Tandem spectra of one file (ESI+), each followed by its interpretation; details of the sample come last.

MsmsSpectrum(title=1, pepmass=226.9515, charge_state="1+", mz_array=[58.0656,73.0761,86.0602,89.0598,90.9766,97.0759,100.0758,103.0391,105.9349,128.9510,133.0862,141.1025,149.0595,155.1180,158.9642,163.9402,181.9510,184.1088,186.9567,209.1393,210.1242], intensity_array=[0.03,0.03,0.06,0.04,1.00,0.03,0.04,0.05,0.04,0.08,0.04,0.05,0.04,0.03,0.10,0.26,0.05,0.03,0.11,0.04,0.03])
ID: Likely inorganic or metal-containing ion. Confidence 0.80. Eluted at 1.8 min.

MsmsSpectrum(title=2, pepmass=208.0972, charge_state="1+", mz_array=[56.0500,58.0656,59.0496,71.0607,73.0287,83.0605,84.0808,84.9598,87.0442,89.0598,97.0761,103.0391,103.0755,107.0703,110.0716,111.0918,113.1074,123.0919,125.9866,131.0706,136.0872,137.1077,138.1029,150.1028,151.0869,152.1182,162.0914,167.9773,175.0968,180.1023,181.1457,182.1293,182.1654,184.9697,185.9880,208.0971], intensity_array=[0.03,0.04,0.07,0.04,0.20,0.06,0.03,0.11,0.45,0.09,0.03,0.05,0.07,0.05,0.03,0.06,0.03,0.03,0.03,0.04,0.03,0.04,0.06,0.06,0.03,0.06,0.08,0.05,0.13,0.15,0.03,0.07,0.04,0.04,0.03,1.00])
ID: Ion C11H14NO3+, likely [M+H]+ of C11H13NO3; structure open. Confidence 0.80. Eluted at 1.9 min.
Assigned peaks: 208.0971 C11H14NO3+ (precursor); 180.1023 C10H14NO2+ (loss of CO); 162.0914 C10H12NO+ (loss of CH2O2); 131.0706 C6H11O3+ (loss of C5H3N); 103.0755 C5H11O2+; 103.0391 C4H7O3+; 87.0442 C4H7O2+; 84.0808 C5H10N+; 73.0287 C3H5O2+; 59.0496 C3H7O+; 58.0656 C3H8N+; 56.0500 C3H6N+

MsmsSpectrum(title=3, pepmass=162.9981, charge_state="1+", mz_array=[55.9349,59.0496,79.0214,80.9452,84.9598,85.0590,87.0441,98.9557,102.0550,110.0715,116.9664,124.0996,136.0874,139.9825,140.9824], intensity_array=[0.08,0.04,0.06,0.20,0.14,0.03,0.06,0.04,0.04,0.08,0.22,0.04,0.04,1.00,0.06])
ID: Likely inorganic or metal-containing ion. Confidence 0.80. Eluted at 1.8 min.

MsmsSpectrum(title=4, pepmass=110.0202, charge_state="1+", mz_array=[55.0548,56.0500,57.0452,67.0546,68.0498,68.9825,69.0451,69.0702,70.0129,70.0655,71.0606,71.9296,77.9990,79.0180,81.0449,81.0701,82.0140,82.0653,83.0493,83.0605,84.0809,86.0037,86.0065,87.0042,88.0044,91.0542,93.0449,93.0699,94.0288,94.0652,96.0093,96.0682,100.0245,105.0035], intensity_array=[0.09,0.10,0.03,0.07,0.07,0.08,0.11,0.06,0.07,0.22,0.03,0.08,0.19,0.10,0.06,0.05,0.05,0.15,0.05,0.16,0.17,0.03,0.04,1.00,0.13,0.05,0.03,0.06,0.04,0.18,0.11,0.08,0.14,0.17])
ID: Likely magnesium adduct ion: MgC2H4N3O+. This scan alone may not settle the call. Confidence 0.89. Eluted at 1.6 min.

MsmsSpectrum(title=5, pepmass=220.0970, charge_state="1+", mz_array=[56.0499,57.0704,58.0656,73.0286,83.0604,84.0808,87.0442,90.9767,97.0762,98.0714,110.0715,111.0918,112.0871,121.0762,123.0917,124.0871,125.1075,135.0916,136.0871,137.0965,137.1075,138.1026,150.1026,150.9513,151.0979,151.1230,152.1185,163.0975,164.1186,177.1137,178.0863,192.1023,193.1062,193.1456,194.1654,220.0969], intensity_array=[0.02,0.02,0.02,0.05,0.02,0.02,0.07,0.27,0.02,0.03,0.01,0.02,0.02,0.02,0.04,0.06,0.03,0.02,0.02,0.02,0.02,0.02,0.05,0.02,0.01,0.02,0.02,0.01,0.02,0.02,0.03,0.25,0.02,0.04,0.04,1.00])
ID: Best ion formula, uncertain: C12H14NO3+. Eluted at 1.8 min.

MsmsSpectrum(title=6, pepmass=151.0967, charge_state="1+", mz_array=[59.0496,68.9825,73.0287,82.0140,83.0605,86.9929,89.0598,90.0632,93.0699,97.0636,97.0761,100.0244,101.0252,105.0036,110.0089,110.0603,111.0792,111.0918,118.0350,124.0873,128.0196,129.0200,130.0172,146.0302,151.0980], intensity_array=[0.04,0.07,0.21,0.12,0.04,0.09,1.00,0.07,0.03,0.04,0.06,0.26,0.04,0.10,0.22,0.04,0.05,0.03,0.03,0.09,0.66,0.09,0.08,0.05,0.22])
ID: Tentatively Triethylene glycol, OCCOCCOCCO or a related isomer (C6H14O4, [M+H]+). Eluted at 1.9 min.

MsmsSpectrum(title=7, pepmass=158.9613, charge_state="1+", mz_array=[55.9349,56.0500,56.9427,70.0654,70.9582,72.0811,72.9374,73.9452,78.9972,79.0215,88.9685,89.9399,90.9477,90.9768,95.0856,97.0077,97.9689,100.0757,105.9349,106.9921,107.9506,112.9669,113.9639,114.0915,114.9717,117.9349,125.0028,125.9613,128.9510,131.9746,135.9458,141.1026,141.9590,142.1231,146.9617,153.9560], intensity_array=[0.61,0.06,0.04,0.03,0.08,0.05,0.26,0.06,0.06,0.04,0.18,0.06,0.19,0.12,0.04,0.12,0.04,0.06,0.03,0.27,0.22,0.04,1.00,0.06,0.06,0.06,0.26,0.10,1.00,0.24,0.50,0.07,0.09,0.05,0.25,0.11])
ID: Likely inorganic or metal-containing ion. Confidence 0.80. Eluted at 1.7 min.

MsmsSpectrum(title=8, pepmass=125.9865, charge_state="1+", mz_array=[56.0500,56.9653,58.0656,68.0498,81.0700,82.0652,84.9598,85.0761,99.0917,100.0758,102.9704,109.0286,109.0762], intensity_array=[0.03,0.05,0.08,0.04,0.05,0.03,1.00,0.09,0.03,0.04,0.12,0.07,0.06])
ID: Likely calcium adduct ion: CaC3H4NO2+. Confidence 0.65. Eluted at 1.7 min.

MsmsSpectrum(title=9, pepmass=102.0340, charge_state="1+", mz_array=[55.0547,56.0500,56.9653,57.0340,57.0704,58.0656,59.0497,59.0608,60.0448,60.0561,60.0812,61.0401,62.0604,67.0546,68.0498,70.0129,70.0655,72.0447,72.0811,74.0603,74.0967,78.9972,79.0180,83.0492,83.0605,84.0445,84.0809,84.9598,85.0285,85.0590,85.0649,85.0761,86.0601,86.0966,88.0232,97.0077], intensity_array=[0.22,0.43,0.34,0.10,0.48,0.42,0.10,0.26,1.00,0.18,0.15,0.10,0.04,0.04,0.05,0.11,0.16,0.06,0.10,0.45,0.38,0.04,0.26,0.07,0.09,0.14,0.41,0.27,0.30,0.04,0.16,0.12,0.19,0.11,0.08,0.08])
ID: Formula: undetermined. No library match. Eluted at 1.8 min.

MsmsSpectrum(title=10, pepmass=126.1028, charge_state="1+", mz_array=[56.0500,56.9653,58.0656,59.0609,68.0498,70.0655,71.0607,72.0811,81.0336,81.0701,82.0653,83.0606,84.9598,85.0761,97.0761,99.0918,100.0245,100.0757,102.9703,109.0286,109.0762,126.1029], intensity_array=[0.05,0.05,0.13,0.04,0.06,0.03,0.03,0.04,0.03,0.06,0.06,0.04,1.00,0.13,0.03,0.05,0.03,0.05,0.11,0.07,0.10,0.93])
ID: Ion C6H12N3+, likely [M+H]+ of C6H11N3; structure open. Eluted at 1.5 min.

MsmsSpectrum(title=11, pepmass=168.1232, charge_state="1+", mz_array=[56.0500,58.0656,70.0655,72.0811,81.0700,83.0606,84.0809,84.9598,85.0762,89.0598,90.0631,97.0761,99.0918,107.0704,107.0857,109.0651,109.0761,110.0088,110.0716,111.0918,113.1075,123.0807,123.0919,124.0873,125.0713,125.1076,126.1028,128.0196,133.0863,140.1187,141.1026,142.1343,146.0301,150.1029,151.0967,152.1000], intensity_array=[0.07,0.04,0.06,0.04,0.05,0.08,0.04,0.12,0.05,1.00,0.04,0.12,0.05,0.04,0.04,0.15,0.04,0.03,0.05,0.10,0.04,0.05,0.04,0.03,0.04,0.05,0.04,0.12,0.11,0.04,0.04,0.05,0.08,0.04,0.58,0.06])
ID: Losses from the precursor: NH3 to 151.0967, H2O + NH3 to 133.0863. Fragments with one fitting formula: 151.0967 C6H15O4+, 125.1076 C7H13N2+, 111.0918 C6H11N2+, 110.0716 C5H8N3+, 97.0761 C5H9N2+, 85.0762 C4H9N2+, 83.0606 C4H7N2+. Formula: undetermined. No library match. Eluted at 1.9 min.

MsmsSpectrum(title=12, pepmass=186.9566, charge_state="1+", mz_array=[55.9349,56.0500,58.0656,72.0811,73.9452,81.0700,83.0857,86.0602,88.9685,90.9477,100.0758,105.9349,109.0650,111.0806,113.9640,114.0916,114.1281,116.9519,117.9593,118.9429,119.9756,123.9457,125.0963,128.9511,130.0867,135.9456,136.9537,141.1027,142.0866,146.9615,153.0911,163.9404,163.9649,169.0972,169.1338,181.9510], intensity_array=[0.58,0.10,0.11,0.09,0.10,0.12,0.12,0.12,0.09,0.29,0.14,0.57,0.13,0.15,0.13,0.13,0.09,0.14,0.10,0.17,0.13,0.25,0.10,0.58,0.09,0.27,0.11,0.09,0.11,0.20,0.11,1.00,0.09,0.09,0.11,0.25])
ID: Likely inorganic or metal-containing ion. Confidence 0.80. Eluted at 1.5 min.

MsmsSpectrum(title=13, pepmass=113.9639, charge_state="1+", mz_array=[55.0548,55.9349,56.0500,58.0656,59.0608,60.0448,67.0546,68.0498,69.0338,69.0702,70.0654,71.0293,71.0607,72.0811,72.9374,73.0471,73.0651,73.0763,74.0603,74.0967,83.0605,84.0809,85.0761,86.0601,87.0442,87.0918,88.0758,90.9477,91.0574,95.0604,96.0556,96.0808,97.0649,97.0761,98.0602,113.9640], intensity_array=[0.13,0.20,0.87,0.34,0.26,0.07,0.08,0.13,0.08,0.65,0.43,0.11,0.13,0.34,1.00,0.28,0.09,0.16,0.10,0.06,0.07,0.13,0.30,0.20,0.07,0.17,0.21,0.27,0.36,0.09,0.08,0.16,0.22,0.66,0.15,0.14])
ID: Likely iron adduct ion: FeC2H4NO+. This scan alone may not settle the call. Confidence 0.95. Eluted at 1.8 min.

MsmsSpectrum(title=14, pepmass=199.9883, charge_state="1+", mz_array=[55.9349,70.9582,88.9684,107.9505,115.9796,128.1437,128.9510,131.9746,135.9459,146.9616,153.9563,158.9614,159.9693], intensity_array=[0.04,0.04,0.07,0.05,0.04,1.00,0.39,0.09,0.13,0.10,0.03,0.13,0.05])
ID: Likely inorganic or metal-containing ion. Confidence 0.80. Eluted at 1.6 min.

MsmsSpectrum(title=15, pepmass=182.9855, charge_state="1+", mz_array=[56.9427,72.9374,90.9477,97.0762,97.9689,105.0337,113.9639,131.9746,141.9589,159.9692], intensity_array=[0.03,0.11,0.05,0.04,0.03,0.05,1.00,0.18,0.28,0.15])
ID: Likely inorganic or metal-containing ion. Confidence 0.80. Eluted at 1.5 min.

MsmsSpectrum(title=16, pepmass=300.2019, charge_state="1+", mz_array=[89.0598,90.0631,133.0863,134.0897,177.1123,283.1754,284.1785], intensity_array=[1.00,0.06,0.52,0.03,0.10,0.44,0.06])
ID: Likely Hexaethylene glycol, OCCOCCOCCOCCOCCOCCO (C12H26O7, [M+NH4]+). Likely class: Organooxygen compounds. Confidence 0.81. Eluted at 1.6 min.
Assigned peaks: 283.1754 C12H27O7+ (loss of NH3); 133.0863 C6H13O3+; 89.0598 C4H9O2+
Possible structures for C12H26O7 [M+NH4]+ (probability): Hexaethylene glycol, OCCOCCOCCOCCOCCOCCO 81%; none of these 19%

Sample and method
Acquired on: Q Exactive
Study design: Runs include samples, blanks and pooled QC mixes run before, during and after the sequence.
Run type: pooled QC
Method: start of sequence
Data set: Laboratory UC Berkeley Metabolomics
Tags: metabolomics, LC/MS
MassIVE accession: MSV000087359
